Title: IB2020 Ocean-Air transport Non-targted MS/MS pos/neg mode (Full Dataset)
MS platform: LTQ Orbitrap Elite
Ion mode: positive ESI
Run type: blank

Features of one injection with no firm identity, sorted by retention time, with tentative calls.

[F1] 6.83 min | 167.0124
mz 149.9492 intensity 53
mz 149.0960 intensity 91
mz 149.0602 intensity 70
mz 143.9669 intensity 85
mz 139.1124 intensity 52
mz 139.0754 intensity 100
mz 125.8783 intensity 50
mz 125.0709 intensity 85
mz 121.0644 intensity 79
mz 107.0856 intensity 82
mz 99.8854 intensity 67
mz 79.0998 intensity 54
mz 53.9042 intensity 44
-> Reads as inorganic or metal-containing ion. A better scan would help confirm this. Confidence 0.56.

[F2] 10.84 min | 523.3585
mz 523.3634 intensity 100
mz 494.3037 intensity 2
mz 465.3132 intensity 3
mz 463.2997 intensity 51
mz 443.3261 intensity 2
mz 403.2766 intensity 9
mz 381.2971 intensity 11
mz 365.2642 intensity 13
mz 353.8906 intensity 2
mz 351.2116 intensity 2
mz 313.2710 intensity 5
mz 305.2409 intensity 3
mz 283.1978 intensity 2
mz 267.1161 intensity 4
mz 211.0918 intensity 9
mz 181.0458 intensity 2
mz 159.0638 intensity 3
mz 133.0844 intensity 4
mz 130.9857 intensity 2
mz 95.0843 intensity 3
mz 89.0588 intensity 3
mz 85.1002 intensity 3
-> By mass alone: 89.0588 C4H9O2+, 85.1002 C6H13+. Candidate ion formulas, none certain: C25H51N2O9+, score 0.22. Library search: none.

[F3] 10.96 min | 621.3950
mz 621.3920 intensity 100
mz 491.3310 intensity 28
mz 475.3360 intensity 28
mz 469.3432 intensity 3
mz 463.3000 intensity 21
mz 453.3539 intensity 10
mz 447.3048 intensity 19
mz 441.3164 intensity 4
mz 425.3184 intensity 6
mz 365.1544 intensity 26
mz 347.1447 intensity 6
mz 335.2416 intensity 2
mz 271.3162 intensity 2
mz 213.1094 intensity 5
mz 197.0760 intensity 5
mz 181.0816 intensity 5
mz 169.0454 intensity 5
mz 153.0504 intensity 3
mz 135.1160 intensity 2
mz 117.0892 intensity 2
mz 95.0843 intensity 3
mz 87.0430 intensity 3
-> Best ion formula, uncertain: C33H58NaO9+.
Fragment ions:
87.0430: C4H7O2+
95.0843: C7H11+
135.1160: C10H15+
153.0504: C6H10NaO3+
169.0454: C6H10NaO4+
181.0816: C8H14NaO3+
197.0760: C8H14NaO4+
213.1094: C9H18NaO4+
335.2416: C17H35O6+
347.1447: C17H24NaO6+
365.1544: C17H26NaO7+
447.3048: C25H44NaO5+
475.3360: C27H48NaO5+
621.3920: C33H58NaO9+ precursor

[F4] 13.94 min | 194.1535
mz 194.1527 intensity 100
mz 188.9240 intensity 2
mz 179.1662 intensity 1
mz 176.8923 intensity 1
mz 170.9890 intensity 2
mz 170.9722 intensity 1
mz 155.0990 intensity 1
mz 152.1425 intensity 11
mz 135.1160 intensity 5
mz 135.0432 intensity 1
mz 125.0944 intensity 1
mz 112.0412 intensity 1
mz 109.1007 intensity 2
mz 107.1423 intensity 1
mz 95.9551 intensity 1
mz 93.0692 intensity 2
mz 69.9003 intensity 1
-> C12H20NO+; most likely C12H19NO as [M+H]+. No structure assigned. Confidence 0.76.
Fragment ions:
93.0692: C7H9+
109.1007: C8H13+
125.0944: C8H13O+
135.1160: C10H15+
152.1425: C10H18N+
194.1527: C12H20NO+ precursor
Structure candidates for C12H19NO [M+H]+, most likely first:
2-carene-8-acetamide, CC(=O)NCC1(C)C2C=C(C)CCC21 0.10
not listed 0.90
